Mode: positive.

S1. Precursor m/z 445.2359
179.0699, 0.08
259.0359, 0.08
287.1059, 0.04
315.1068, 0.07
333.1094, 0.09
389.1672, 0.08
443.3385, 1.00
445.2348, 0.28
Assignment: Composition C20H39NaO7P+; not identified further. This ion alone may not settle the call. Much of the strong signal is not assigned to this ion. It comes off at 11.0 min.

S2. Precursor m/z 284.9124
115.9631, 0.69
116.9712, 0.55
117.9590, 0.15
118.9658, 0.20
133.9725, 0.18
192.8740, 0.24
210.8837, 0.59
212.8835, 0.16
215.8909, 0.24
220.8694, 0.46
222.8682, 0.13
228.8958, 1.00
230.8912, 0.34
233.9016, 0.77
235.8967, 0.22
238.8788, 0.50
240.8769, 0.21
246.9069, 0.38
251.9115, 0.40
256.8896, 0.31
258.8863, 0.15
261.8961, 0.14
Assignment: Likely inorganic or metal-containing ion. Estimated probability 0.80. It comes off at 11.9 min.

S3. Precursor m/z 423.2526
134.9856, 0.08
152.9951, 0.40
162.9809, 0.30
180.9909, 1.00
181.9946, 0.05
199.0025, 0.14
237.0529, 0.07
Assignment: [M+H]+ of C20H39O7P; best candidate, uncertain: dibutyl 2-dibutoxyphosphorylbutanedioate, CCCCOC(=O)CC(C(=O)OCCCC)P(=O)(OCCCC)OCCCC. Class: Organic phosphonic acids and derivatives. Estimated probability 0.64. It comes off at 10.8 min.
Candidates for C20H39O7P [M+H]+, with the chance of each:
- dibutyl 2-dibutoxyphosphorylbutanedioate, CCCCOC(=O)CC(C(=O)OCCCC)P(=O)(OCCCC)OCCCC 0.64
- not listed 0.36
Annotated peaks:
- m/z 237.0529 C8H14O6P+ (loss of C12H26O)
- m/z 180.9909 C4H6O6P+
- m/z 162.9809 C4H4O5P+
- m/z 152.9951 C3H6O5P+
- m/z 134.9856 C3H4O4P+

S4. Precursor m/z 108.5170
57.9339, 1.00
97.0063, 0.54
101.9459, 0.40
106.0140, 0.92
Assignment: Likely inorganic or metal-containing ion. A better scan would help confirm this. Estimated probability 0.76. It comes off at 12.1 min.

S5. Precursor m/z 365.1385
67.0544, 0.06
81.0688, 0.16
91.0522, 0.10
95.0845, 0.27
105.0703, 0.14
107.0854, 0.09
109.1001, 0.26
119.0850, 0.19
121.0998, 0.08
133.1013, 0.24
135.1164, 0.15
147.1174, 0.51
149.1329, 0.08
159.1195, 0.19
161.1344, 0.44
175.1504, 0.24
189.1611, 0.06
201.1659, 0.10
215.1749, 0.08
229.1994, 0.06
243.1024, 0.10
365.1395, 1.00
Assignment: Tentative composition C20H22NaO5+. Estimated probability 0.71. It comes off at 10.5 min.
Candidates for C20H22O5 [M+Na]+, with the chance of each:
- Di(propylene glycol) dibenzoate, CC(COCC(C)OC(=O)c1ccccc1)OC(=O)c1ccccc1 0.14
- (5-benzoyloxy-3-hydroxy-3-methylpentyl) benzoate, CC(O)(CCOC(=O)c1ccccc1)CCOC(=O)c1ccccc1 0.04
- not listed 0.82
Annotated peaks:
- m/z 365.1395 C20H22NaO5+ (precursor)
- m/z 243.1024 C15H15O3+ (loss of C5H7NaO2)
- m/z 161.1344 C12H17+
- m/z 149.1329 C11H17+
- m/z 147.1174 C11H15+
- m/z 135.1164 C10H15+
- m/z 133.1013 C10H13+
- m/z 119.0850 C9H11+
- m/z 107.0854 C8H11+
- m/z 105.0703 C8H9+
- m/z 67.0544 C5H7+

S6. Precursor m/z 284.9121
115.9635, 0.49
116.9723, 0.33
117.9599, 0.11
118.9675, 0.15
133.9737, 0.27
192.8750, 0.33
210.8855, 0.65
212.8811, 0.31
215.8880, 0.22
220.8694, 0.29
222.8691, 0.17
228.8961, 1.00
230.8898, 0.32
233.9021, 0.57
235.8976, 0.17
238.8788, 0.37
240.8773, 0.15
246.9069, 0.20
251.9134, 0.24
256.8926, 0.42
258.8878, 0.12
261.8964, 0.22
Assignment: Likely inorganic or metal-containing ion. Estimated probability 0.80. It comes off at 11.6 min.

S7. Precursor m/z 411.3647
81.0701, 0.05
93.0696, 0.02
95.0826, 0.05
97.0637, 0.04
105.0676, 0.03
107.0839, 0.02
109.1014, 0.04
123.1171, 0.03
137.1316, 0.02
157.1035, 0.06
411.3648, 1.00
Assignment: Composition C29H47O+; not identified further. A better scan would help confirm this. It comes off at 10.7 min.

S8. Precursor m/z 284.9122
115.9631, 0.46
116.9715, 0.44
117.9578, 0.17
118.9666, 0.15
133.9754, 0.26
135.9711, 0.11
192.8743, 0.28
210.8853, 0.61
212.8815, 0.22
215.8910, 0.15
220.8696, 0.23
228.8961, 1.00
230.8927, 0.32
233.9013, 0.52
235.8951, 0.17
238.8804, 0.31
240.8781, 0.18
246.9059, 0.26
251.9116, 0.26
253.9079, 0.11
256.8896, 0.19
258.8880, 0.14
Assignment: Likely inorganic or metal-containing ion. Estimated probability 0.80. It comes off at 11.7 min.

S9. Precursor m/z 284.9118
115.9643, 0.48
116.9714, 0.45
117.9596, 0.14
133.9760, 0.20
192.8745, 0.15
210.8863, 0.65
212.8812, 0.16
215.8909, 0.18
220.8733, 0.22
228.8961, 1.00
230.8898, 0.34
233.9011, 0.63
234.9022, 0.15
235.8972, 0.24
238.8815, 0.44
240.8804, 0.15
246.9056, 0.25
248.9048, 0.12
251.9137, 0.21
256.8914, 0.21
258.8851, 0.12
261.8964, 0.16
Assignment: Likely inorganic or metal-containing ion. Estimated probability 0.80. It comes off at 11.2 min.

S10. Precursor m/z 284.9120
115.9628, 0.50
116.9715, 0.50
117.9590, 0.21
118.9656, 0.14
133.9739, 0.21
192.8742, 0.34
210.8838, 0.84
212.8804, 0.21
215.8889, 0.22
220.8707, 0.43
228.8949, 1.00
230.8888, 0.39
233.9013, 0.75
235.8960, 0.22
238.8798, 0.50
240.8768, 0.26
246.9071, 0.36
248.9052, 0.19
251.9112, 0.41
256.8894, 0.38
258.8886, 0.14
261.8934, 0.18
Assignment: Likely inorganic or metal-containing ion. Estimated probability 0.80. It comes off at 12.0 min.

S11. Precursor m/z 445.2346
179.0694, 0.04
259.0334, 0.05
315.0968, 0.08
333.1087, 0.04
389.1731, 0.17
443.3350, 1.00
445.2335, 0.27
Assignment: Tentative composition C20H39NaO7P+. Much of the strong signal is not assigned to this ion. It comes off at 11.7 min.

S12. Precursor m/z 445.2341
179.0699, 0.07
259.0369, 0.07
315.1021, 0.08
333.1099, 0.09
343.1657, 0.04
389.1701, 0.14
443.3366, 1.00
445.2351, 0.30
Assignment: Tentative composition C20H39NaO7P+. Much of the strong signal is not assigned to this ion. It comes off at 11.5 min.

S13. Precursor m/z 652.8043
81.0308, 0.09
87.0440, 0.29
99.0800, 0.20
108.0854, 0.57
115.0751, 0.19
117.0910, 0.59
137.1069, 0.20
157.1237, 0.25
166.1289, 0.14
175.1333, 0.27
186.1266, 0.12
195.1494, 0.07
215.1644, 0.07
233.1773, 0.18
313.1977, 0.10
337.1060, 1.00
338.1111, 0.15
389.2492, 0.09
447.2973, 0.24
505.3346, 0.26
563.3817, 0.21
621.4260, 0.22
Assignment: Low-mass fragments fit 157.1237 C9H17O2+, 87.0440 C4H7O2+. It comes off at 11.2 min.

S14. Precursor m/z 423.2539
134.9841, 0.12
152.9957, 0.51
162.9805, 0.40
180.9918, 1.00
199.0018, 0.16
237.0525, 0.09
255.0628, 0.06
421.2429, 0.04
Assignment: [M+H]+ of C20H39O7P; best candidate, uncertain: dibutyl 2-dibutoxyphosphorylbutanedioate, CCCCOC(=O)CC(C(=O)OCCCC)P(=O)(OCCCC)OCCCC. Estimated probability 0.63. It comes off at 11.1 min.
Candidates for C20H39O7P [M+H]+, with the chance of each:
- dibutyl 2-dibutoxyphosphorylbutanedioate, CCCCOC(=O)CC(C(=O)OCCCC)P(=O)(OCCCC)OCCCC 0.63
- not listed 0.37
Annotated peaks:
- m/z 255.0628 C8H16O7P+ (loss of C12H24)
- m/z 237.0525 C8H14O6P+ (loss of C12H26O)
- m/z 199.0018 C4H8O7P+
- m/z 180.9918 C4H6O6P+
- m/z 162.9805 C4H4O5P+
- m/z 152.9957 C3H6O5P+
- m/z 134.9841 C3H4O4P+

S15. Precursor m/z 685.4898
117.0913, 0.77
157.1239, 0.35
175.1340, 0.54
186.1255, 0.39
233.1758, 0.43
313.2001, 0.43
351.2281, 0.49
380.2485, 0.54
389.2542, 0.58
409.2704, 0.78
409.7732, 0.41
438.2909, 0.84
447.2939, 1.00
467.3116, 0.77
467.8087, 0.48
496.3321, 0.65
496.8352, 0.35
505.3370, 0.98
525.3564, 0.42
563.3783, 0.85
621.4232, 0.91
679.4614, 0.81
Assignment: Low-mass fragments fit 157.1239 C9H17O2+. It comes off at 11.5 min.

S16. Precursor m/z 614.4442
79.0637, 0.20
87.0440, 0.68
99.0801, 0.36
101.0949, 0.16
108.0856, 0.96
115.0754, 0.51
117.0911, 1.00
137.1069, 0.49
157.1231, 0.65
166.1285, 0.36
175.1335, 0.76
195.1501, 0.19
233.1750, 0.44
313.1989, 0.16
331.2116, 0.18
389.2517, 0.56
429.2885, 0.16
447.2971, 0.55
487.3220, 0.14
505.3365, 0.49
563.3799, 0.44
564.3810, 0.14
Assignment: Low-mass fragments fit 87.0440 C4H7O2+. It comes off at 10.7 min.

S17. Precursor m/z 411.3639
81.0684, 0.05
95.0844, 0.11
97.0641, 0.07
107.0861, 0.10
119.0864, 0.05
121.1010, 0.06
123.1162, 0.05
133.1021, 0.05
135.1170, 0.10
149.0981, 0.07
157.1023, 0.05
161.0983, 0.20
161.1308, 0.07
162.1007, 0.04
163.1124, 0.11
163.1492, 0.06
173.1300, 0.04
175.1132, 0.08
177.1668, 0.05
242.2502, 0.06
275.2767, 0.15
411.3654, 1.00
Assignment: Composition C29H47O+; not identified further. A better scan would help confirm this. It comes off at 10.6 min.

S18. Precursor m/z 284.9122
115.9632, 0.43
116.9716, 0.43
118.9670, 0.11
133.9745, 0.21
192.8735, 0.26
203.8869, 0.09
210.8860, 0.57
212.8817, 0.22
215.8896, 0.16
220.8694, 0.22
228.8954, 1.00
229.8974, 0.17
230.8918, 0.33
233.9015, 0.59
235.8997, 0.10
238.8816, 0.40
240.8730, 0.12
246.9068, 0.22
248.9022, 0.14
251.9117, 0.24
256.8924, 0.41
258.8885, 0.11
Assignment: Likely inorganic or metal-containing ion. Estimated probability 0.80. It comes off at 11.4 min.

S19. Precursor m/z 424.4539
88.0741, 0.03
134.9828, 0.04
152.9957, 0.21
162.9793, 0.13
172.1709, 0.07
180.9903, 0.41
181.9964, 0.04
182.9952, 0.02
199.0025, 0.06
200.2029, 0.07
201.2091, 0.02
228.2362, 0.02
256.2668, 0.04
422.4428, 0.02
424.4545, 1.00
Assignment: Composition C28H58NO+; not identified further. A better scan would help confirm this. It comes off at 10.9 min.

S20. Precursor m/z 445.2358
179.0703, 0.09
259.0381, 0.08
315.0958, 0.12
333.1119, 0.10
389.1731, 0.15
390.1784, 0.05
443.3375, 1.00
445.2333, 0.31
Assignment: Tentative composition C20H39NaO7P+. The call may need more than this one scan. Much of the strong signal is not assigned to this ion. It comes off at 11.7 min.

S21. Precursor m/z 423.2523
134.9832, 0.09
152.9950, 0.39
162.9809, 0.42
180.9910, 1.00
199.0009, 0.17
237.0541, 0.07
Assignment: [M+H]+ of C20H39O7P; best candidate, uncertain: dibutyl 2-dibutoxyphosphorylbutanedioate, CCCCOC(=O)CC(C(=O)OCCCC)P(=O)(OCCCC)OCCCC. Class: Organic phosphonic acids and derivatives. Estimated probability 0.64. It comes off at 11.0 min.
Candidates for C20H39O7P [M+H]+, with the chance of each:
- dibutyl 2-dibutoxyphosphorylbutanedioate, CCCCOC(=O)CC(C(=O)OCCCC)P(=O)(OCCCC)OCCCC 0.64
- not listed 0.36
Annotated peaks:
- m/z 237.0541 C8H14O6P+ (loss of C12H26O)
- m/z 199.0009 C4H8O7P+
- m/z 180.9910 C4H6O6P+
- m/z 162.9809 C4H4O5P+
- m/z 152.9950 C3H6O5P+

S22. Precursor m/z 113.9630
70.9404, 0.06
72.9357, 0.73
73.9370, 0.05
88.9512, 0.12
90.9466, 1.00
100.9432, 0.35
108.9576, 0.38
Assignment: Likely inorganic or metal-containing ion. Estimated probability 0.80. It comes off at 12.3 min.

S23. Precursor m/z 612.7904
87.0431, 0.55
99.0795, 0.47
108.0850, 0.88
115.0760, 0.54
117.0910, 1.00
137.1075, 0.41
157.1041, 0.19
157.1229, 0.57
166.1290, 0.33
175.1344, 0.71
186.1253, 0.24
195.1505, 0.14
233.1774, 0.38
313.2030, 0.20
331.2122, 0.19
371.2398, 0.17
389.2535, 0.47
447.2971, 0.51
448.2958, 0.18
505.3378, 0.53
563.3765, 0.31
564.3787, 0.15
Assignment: Low-mass fragments fit 137.1075 C8H13N2+. It comes off at 10.7 min.

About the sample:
Sample origin: Homo sapiens
Mass spectrometer: maXis
Preparation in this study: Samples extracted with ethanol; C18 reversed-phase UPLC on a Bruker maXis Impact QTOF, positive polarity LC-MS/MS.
Sample: clinical group: healthy late preterm infant; material: feces; method: C18 RP-UPLC maXis Impact positive mode
